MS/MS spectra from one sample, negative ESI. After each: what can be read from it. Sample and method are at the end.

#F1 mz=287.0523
mz:111.0189 int:100 [C4H3N2O2-]
Identity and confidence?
Best ion formula, uncertain: C10H11N2O8-. This scan alone may not settle the call. Elutes at 8.0 min. CE 30.

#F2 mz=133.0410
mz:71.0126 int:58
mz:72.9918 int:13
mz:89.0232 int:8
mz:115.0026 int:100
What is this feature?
Unassigned. The spectrum may be mixed. Elutes at 8.0 min. CE 30.

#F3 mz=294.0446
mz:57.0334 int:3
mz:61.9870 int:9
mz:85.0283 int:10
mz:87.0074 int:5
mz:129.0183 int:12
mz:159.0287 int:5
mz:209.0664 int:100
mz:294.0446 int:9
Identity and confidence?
Tentative formulas, best first: C13H12NO5S-, score 0.88. The first would be C13H13NO5S as [M-H]-. If C13H12NO5S-: fragment formulas: 159.0287 C6H7O5-, 129.0183 C5H5O4-, 87.0074 C3H3O3-, 85.0283 C4H5O2-. Elutes at 8.0 min. CE 30.

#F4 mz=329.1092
mz:59.0125 int:25 [C2H3O2-]
mz:71.0126 int:20 [C3H3O2-]
mz:73.0283 int:3
mz:85.0284 int:3
mz:89.0231 int:22 [C3H5O3-]
mz:101.0232 int:24 [C4H5O3-]
mz:113.0232 int:12 [C5H5O3-]
mz:119.0338 int:11 [C4H7O4-]
mz:121.0496 int:16 [C4H9O4-]
mz:143.0341 int:3
mz:161.0446 int:14 [C6H9O5-]
mz:179.0551 int:6 [C6H11O6-]
mz:283.1036 int:100
Identity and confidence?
Ion formula C11H21O11-; adduct and structure open. Elutes at 8.1 min. CE 30.

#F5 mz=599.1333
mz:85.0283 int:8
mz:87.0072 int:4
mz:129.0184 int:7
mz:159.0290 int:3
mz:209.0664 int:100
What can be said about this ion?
Tentative formulas, best first: C36H23O9-, score 0.26. Fragments with one fitting formula: 85.0283 C4H5O2-. Elutes at 8.1 min. CE 30.

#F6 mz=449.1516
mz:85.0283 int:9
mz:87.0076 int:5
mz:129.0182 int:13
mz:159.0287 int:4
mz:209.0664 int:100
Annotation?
Tentative formulas, best first: C16H25N4O11-, score 0.45. Fragments with one fitting formula: 85.0283 C4H5O2-. Elutes at 8.1 min. CE 30.

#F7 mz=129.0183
mz:52.8148 int:55
mz:57.0332 int:100 [C3H5O- (C2O3 lost)]
mz:67.0177 int:97 [C4H3O- (CH2O3 lost)]
mz:117.7094 int:53
Identity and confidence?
Ion formula C5H5O4-; adduct and structure open. Elutes at 8.1 min. CE 30.

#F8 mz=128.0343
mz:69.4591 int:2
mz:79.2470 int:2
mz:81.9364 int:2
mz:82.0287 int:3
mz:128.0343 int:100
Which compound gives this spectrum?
Ion formula C5H6NO3-; adduct and structure open. This scan alone may not settle the call. Elutes at 8.1 min. CE 30.

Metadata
Species: Arabidopsis thaliana
Mass spectrometer: Thermo Q Exactive HF hybrid Orbitrap
Method: HILIC amide, negative mode
Material: plant tissue
Study: Arabidopsis Nit1 knockout metabolomics
